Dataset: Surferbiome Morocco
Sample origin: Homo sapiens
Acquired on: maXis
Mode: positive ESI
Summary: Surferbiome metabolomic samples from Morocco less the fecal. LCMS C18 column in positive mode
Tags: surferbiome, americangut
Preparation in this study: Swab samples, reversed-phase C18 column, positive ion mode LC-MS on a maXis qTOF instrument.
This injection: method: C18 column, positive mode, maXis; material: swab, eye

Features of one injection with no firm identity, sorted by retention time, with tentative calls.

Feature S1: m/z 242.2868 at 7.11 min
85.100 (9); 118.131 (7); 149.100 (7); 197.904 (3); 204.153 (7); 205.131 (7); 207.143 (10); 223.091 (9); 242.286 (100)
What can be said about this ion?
Ion formula probably C16H36N+.

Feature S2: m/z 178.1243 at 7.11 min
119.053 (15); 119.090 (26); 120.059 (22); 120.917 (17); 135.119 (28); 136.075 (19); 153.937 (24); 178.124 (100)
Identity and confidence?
Ion formula probably C11H16NO+.

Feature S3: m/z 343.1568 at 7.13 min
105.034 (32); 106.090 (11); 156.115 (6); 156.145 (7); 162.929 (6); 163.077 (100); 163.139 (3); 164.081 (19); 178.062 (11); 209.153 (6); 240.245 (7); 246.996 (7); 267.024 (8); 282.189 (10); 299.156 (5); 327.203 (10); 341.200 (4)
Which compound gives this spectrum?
Tentatively Di(propylene glycol) dibenzoate, CC(COCC(C)OC(=O)c1ccccc1)OC(=O)c1ccccc1 (C20H22O5, [M+H]+). A better scan would help confirm this.
Peak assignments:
m/z 105.034 C7H5O+
m/z 163.077 C10H11O2+
Possible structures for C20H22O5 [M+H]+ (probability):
Di(propylene glycol) dibenzoate, CC(COCC(C)OC(=O)c1ccccc1)OC(=O)c1ccccc1 0.50
2-(2-benzoyloxypropoxy)propyl benzoate, CC(COC(=O)c1ccccc1)OCC(C)OC(=O)c1ccccc1 0.07
3-(3-benzoyloxypropoxy)propyl benzoate, O=C(OCCCOCCCOC(=O)c1ccccc1)c1ccccc1 0.05
something else 0.38

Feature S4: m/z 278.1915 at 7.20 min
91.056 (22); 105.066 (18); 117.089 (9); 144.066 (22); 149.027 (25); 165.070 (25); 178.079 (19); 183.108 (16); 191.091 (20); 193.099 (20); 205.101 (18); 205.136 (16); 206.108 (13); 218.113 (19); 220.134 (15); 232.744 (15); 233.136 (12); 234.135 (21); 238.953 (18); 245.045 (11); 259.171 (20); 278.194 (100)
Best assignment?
Ion formula probably C20H24N+.

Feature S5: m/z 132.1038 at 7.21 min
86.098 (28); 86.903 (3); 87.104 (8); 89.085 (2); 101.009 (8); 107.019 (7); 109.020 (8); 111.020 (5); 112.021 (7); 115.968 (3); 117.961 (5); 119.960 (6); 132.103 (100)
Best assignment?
The ion is C6H14NO2+. A better scan would help confirm this.

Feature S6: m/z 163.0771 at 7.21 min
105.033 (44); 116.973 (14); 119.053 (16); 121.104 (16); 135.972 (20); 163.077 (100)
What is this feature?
Ion formula probably C10H11O2+. Possibly formed in the source.

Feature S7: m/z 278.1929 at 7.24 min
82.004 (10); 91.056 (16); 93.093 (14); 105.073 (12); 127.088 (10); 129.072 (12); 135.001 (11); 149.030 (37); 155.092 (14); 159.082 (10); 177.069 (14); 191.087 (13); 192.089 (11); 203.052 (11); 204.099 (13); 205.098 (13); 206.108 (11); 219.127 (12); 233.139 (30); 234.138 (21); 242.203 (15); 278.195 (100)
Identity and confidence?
Ion formula probably C20H24N+.

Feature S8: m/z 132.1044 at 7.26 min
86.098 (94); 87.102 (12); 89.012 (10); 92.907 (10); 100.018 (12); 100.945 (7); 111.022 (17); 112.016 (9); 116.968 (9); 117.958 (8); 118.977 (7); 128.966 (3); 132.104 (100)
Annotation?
Neutral losses: CH2O2 to 86.098. Low-mass fragments fit 86.098 C5H12N+. No formula scored well. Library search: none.

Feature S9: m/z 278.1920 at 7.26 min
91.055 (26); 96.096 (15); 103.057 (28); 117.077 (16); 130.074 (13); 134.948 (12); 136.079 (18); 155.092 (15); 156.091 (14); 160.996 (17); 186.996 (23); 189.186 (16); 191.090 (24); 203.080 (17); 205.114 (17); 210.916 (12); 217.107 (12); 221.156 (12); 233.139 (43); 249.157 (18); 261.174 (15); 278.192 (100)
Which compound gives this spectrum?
Ion formula probably C20H24N+. Much of the strong signal is not assigned to this ion.

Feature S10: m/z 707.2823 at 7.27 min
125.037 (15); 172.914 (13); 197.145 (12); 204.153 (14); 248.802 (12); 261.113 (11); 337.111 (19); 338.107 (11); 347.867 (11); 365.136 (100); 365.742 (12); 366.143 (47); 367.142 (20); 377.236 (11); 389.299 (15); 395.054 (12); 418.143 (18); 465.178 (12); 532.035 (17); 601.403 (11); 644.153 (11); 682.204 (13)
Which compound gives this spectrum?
Ion formula probably C40H44NaO10+. This ion alone may not settle the call.

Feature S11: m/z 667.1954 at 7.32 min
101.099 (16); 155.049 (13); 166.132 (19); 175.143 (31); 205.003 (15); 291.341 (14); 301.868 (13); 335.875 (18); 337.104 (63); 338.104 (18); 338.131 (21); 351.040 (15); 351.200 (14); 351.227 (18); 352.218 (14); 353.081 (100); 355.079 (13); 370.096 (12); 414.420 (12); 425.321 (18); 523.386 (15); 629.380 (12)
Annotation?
No formula scored well. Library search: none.

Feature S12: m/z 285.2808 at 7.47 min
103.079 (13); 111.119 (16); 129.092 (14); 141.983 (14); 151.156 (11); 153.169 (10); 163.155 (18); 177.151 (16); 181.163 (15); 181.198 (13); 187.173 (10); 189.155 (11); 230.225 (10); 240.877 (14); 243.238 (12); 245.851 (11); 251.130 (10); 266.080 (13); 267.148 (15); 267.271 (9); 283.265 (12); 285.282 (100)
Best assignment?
Ion formula probably C18H37O2+.

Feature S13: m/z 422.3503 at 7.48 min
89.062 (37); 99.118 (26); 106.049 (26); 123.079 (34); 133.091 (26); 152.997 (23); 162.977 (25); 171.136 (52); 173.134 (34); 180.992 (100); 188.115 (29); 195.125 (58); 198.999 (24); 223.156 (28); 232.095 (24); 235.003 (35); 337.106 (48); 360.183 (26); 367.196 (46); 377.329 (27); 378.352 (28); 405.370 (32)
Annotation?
Neutral losses: CH3NO to 377.329. Low-mass fragments fit 99.118 C7H15+, 89.062 C4H9O2+. No formula scored well. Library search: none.

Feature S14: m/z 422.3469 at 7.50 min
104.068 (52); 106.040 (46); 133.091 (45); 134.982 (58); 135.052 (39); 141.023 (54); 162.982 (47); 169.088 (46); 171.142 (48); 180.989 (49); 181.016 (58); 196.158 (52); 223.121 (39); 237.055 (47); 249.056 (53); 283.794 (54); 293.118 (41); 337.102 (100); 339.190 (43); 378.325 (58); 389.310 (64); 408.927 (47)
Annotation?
No formula scored well. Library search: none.

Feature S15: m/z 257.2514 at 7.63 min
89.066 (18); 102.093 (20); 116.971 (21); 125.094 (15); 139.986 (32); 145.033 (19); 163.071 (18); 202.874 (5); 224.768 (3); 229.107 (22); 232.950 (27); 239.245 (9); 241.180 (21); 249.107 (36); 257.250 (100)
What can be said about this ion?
The ion is C16H33O2+. A better scan would help confirm this. Much of the strong signal is not assigned to this ion.

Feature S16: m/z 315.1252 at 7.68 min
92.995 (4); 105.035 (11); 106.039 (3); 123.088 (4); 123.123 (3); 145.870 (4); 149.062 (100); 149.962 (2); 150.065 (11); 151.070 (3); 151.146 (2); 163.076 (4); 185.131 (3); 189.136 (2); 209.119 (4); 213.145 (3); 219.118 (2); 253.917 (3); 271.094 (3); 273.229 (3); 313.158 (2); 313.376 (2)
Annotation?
Tentatively Diethylene glycol dibenzoate, O=C(OCCOCCOC(=O)c1ccccc1)c1ccccc1 or a related isomer (C18H18O5, [M+H]+). A better scan would help confirm this.
Peak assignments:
m/z 105.035 C7H5O+
m/z 149.062 C9H9O2+
Possible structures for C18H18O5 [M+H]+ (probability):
Diethylene glycol dibenzoate, O=C(OCCOCCOC(=O)c1ccccc1)c1ccccc1 0.31
something else 0.69

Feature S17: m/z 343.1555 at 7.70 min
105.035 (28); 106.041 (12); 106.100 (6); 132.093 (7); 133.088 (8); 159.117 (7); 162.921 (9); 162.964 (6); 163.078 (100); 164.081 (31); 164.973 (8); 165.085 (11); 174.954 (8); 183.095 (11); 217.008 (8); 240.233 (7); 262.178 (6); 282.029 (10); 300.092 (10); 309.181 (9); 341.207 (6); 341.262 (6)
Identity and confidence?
Tentatively Di(propylene glycol) dibenzoate, CC(COCC(C)OC(=O)c1ccccc1)OC(=O)c1ccccc1 (C20H22O5, [M+H]+).
Peak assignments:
m/z 105.035 C7H5O+
m/z 159.117 C12H15+
m/z 163.078 C10H11O2+
Possible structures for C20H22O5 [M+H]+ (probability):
Di(propylene glycol) dibenzoate, CC(COCC(C)OC(=O)c1ccccc1)OC(=O)c1ccccc1 0.63
2-(2-benzoyloxypropoxy)propyl benzoate, CC(COC(=O)c1ccccc1)OCC(C)OC(=O)c1ccccc1 0.08
3-(3-benzoyloxypropoxy)propyl benzoate, O=C(OCCCOCCCOC(=O)c1ccccc1)c1ccccc1 0.07
something else 0.22

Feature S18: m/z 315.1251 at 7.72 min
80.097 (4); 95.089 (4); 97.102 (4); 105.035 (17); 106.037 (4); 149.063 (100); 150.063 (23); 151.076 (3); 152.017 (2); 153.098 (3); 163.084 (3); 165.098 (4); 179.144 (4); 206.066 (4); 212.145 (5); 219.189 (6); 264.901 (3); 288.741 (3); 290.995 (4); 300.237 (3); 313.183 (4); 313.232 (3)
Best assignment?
Ion formula probably C18H19O5+. A better scan would help confirm this. Much of the strong signal is not assigned to this ion.

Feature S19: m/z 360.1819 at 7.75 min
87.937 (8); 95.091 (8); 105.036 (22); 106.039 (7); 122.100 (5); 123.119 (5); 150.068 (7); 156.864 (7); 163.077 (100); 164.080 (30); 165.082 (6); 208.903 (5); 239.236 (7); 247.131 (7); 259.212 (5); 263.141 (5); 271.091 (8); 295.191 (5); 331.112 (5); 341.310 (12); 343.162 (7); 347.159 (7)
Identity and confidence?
Ion formula probably C20H26NO5+.
Peak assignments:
m/z 105.036 C7H5O+
m/z 123.119 C9H15+
m/z 163.077 C10H11O2+

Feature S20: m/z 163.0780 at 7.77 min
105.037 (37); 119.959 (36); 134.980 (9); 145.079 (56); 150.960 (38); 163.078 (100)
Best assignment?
Ion formula probably C10H11O2+. A better scan would help confirm this. Much of the strong signal is not assigned to this ion.

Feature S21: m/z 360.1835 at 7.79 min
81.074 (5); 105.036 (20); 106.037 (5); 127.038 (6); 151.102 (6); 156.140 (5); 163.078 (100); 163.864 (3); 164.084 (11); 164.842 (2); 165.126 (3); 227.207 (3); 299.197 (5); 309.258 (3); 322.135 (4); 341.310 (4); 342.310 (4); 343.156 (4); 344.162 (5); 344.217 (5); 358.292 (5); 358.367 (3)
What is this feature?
Ion formula probably C20H26NO5+. A better scan would help confirm this.
Peak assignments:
m/z 156.140 C9H18NO+
m/z 163.078 C10H11O2+

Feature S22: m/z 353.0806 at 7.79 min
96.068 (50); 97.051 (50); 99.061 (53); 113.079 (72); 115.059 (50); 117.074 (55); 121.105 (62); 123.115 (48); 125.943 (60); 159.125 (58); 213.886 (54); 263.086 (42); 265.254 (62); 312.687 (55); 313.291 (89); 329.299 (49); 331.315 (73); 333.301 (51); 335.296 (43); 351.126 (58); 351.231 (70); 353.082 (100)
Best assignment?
Ion formula probably C18H18KO5+. This ion alone may not settle the call. Much of the strong signal is not assigned to this ion.
